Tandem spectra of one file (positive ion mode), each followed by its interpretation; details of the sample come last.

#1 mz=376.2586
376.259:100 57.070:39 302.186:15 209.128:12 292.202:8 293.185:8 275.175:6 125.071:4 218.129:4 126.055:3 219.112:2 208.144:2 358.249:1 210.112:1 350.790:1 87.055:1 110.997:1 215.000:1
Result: [M+H]+ of C21H33N3O3, probably CC(C)(C)C(=O)Nc1cc(NC(=O)C(C)(C)C)cc(NC(=O)C(C)(C)C)c1. Likely class: Benzene and substituted derivatives. Confidence 0.75. RT = 6.4 min.
Fragment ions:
  57.070 C4H9+ (piece *C(C)(C)C)
  125.071 C6H9N2O+
  126.055 C6H8NO2+
  208.144 C11H18N3O+
  209.128 C11H17N2O2+
  218.129 C12H16N3O+
  219.112 C12H15N2O2+
  275.175 C16H23N2O2+ (piece *c1cc(NC(=O)C(C)(C)C)cc(NC(=O)C(C)(C)C)c1)
  292.202 C16H26N3O2+ (piece *Nc1cc(NC(=O)C(C)(C)C)cc(NC(=O)C(C)(C)C)c1)
  293.185 C16H25N2O3+ loss of C5H9N
  302.186 C17H24N3O2+ loss of C4H10O
  376.259 C21H34N3O3+ precursor
Chance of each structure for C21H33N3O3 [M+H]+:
  CC(C)(C)C(=O)Nc1cc(NC(=O)C(C)(C)C)cc(NC(=O)C(C)(C)C)c1 0.75
  something else 0.25

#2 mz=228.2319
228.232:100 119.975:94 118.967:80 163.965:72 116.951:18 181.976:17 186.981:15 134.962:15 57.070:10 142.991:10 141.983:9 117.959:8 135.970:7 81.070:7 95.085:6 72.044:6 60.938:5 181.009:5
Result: Reads as inorganic or metal-containing ion. Confidence 0.80. RT = 6.8 min

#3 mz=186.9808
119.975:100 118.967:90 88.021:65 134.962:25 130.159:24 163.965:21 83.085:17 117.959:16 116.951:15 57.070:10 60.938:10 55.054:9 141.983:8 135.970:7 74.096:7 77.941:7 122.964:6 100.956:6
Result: Reads as inorganic or metal-containing ion. Confidence 0.80. RT = 6.4 min

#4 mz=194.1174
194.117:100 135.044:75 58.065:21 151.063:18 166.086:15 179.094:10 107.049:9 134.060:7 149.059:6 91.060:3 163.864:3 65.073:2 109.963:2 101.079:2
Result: [M]+ of C11H16NO2; best candidate, uncertain: (4-carboxyphenyl)methyl-trimethylazanium, C[N+](C)(C)Cc1ccc(C(=O)O)cc1. Confidence 0.54. RT = 6.5 min.
Fragment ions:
  58.065 C3H8N+
  107.049 C7H7O+ loss of C4H9NO
  134.060 C8H8NO+ loss of C3H8O
  135.044 C8H7O2+ loss of C3H9N
  149.059 C9H9O2+ loss of C2H7N
  151.063 C8H9NO2+•
  166.086 C9H12NO2+ loss of C2H4
  179.094 C10H13NO2+•
  194.117 C11H16NO2+ precursor
Chance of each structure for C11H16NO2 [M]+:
  (4-carboxyphenyl)methyl-trimethylazanium, C[N+](C)(C)Cc1ccc(C(=O)O)cc1 0.54
  (3-carboxyphenyl)methyl-trimethylazanium, C[N+](C)(C)Cc1cccc(C(=O)O)c1 0.06
  something else 0.40

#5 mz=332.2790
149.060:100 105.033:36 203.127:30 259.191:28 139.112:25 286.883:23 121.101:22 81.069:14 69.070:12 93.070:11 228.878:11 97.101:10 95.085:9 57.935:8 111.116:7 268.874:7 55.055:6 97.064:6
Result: Ion formula C18H38NO4+; adduct and structure open. RT = 6.8 min

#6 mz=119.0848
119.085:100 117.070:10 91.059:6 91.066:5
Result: Tentative composition C9H11+. RT = 6.8 min

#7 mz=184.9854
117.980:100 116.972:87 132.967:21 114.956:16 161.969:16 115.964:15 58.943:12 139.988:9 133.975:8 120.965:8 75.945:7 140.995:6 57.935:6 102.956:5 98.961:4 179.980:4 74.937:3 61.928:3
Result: Reads as inorganic or metal-containing ion. Confidence 0.80. RT = 6.8 min

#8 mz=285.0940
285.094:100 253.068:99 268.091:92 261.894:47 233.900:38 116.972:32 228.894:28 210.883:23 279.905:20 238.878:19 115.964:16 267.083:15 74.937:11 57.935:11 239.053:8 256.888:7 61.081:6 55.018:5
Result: Reads as metal adduct ion. Confidence 0.52. RT = 6.5 min

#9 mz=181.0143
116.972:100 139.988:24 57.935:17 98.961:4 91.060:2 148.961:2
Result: Reads as inorganic or metal-containing ion. Confidence 0.80. RT = 6.2 min

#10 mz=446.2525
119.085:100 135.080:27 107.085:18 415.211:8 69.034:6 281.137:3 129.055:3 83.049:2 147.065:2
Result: Ion C25H36NO6+, likely [M+NH4]+ of C25H32O6; structure open. Confidence 0.90. RT = 6.6 min.
Fragment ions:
  69.034 C4H5O+
  107.085 C8H11+
  119.085 C9H11+
  135.080 C9H11O+
  415.211 C24H31O6+ loss of CH5N
Chance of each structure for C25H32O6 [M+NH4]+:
  Cc1ccc(C2OC(C(O)CO)C3OC(c4ccc(C)c(C)c4)OC(C)C3O2)cc1C 0.13
  Cc1ccc(C2OC3COC(c4ccc(C(C)C)cc4)OC3C(C(O)CO)O2)cc1C 0.09
  Cc1ccc(C2OCC3OC(c4ccc(C(C)C)cc4)OC(C(O)CO)C3O2)cc1C 0.05
  something else 0.73

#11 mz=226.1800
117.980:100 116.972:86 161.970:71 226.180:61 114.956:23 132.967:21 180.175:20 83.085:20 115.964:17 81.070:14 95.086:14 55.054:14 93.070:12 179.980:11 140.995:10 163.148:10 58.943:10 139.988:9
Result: Tentative composition C13H24NO2+. A better scan would help confirm this. Much of the strong signal is not assigned to this ion. RT = 6.2 min

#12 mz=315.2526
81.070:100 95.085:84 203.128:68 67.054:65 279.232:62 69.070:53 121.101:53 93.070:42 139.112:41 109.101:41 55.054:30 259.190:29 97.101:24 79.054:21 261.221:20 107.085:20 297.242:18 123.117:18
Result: Tentatively the lipid FA 18:1;O2 (C18H34O4, [M+H]+). Confidence 0.55. RT = 6.4 min.
Fragment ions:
  55.054 C4H7+
  67.054 C5H7+
  69.070 C5H9+
  79.054 C6H7+
  81.070 C6H9+
  93.070 C7H9+
  95.085 C7H11+
  97.101 C7H13+
  107.085 C8H11+
  109.101 C8H13+
  121.101 C9H13+
  123.117 C9H15+
  139.112 C9H15O+
  203.128 C10H19O4+
  259.190 C14H27O4+ loss of C4H8
  261.221 C18H29O+ loss of 3 H2O
  279.232 C18H31O2+ loss of 2 H2O
  297.242 C18H33O3+ loss of H2O

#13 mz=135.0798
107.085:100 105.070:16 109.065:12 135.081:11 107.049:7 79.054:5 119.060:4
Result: Ion C9H11O+, likely [M+H]+ of C9H10O; structure open. Likely class: Benzene and substituted derivatives. Confidence 0.87. RT = 6.6 min.
Fragment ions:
  79.054 C6H7+ loss of C3H4O
  105.070 C8H9+ loss of CH2O
  107.049 C7H7O+ loss of C2H4
  107.085 C8H11+ loss of CO
  109.065 C7H9O+ loss of C2H2
  135.081 C9H11O+ precursor
Chance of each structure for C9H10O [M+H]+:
  3,4-Dimethylbenzaldehyde, Cc1ccc(C=O)cc1C 0.15
  2,4-Dimethylbenzaldehyde, Cc1ccc(C=O)c(C)c1 0.07
  3,5-Dimethylbenzaldehyde, Cc1cc(C)cc(C=O)c1 0.04
  something else 0.74

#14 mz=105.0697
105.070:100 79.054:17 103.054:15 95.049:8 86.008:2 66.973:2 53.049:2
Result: Ion formula C8H9+; adduct and structure open. RT = 6.3 min

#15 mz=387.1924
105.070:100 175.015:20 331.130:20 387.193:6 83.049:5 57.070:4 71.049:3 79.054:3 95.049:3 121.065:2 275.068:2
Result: Tentative composition C21H27N2O5+. A better scan would help confirm this. Confidence 0.66. RT = 6.6 min.
Fragment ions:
  83.049 C5H7O+
  105.070 C8H9+
  387.193 C21H27N2O5+ precursor

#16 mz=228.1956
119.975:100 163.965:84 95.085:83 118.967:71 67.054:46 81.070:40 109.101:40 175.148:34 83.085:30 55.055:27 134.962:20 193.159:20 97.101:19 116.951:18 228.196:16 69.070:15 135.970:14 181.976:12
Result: Ion formula C13H26NO2+; adduct and structure open. Confidence 0.99. RT = 6.3 min.
Fragment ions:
  55.055 C4H7+
  67.054 C5H7+
  69.070 C5H9+
  81.070 C6H9+
  83.085 C6H11+
  95.085 C7H11+
  97.101 C7H13+
  109.101 C8H13+
  175.148 C13H19+ loss of 2 H2O + NH3
  193.159 C13H21O+ loss of H2O + NH3
  228.196 C13H26NO2+ precursor

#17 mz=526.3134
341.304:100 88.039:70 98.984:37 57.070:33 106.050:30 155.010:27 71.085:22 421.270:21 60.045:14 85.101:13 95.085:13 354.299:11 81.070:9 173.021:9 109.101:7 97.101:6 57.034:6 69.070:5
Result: Tentatively the lipid LPS 18:0 (C24H48NO9P, [M+H]+). Confidence 0.70. RT = 6.3 min.
Fragment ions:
  57.034 C3H5O+
  57.070 C4H9+
  60.045 C2H6NO+
  69.070 C5H9+
  71.085 C5H11+
  81.070 C6H9+
  85.101 C6H13+
  88.039 C3H6NO2+
  95.085 C7H11+
  97.101 C7H13+
  98.984 H4O4P+
  106.050 C3H8NO3+
  109.101 C8H13+
  155.010 C3H8O5P+
  173.021 C3H10O6P+
  341.304 C21H41O3+
  354.299 C21H40NO3+
  421.270 C21H42O6P+

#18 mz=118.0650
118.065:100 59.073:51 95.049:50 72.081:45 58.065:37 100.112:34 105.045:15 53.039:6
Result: Ion formula C8H8N+; adduct and structure open. RT = 6.2 min

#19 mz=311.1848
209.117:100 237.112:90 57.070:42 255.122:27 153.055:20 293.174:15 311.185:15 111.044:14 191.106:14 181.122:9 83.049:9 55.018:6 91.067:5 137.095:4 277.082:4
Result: Ion C17H27O5+, likely [M+H]+ of C17H26O5; structure open. Confidence 0.89. RT = 6.4 min.
Fragment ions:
  55.018 C3H3O+
  57.070 C4H9+
  83.049 C5H7O+
  111.044 C6H7O2+
  153.055 C8H9O3+
  181.122 C11H17O2+
  191.106 C12H15O2+
  209.117 C12H17O3+
  237.112 C13H17O4+ loss of C4H10O
  255.122 C13H19O5+ loss of C4H8
  293.174 C17H25O4+ loss of H2O
  311.185 C17H27O5+ precursor

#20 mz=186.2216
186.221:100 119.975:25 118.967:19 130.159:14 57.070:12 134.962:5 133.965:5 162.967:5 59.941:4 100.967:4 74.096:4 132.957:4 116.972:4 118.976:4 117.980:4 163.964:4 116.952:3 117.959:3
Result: Ion formula C12H28N+; adduct and structure open. RT = 6.1 min

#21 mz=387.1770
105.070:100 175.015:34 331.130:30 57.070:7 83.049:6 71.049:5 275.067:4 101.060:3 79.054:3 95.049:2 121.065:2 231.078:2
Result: Tentative composition C20H28NaO6+. Another ion of the same compound would help confirm this. Confidence 0.79. RT = 6.6 min.
Fragment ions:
  57.070 C4H9+
  71.049 C4H7O+
  83.049 C5H7O+
  105.070 C8H9+

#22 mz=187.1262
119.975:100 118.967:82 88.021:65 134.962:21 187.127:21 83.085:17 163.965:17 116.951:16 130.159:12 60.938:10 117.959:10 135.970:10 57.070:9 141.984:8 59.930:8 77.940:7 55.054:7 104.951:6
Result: Ion formula C9H19N2S+; adduct and structure open. A better scan would help confirm this. Much of the strong signal is not assigned to this ion. RT = 6.3 min

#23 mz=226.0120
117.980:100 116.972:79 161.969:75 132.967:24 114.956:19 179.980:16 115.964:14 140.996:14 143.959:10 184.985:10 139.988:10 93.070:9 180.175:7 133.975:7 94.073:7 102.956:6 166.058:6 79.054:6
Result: Reads as inorganic or metal-containing ion. Confidence 0.80. RT = 6.3 min

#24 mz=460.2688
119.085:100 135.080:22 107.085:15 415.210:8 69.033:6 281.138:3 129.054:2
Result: Tentative composition C26H38NO6+. A better scan would help confirm this. Confidence 0.70. RT = 6.7 min.
Fragment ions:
  69.033 C4H5O+
  107.085 C8H11+
  119.085 C9H11+
  135.080 C9H11O+
  415.210 C24H31O6+ loss of C2H7N

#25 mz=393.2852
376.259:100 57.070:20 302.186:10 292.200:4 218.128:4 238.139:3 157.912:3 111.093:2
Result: [M+NH4]+ of C21H33N3O3; best candidate, uncertain: CC(C)(C)C(=O)Nc1cc(NC(=O)C(C)(C)C)cc(NC(=O)C(C)(C)C)c1. Confidence 0.59. RT = 6.5 min.
Fragment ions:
  57.070 C4H9+
  376.259 C21H34N3O3+ loss of NH3
Chance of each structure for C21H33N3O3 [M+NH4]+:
  CC(C)(C)C(=O)Nc1cc(NC(=O)C(C)(C)C)cc(NC(=O)C(C)(C)C)c1 0.59
  something else 0.41

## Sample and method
Organism or sample type: Mus musculus
Acquired on: Q Exactive
Material: feces
Genotype: wild type
Extract: 70% methanol
Study: BAAT knockout mouse metabolome
Keywords: Mouse, bile acid, BAAT
Repository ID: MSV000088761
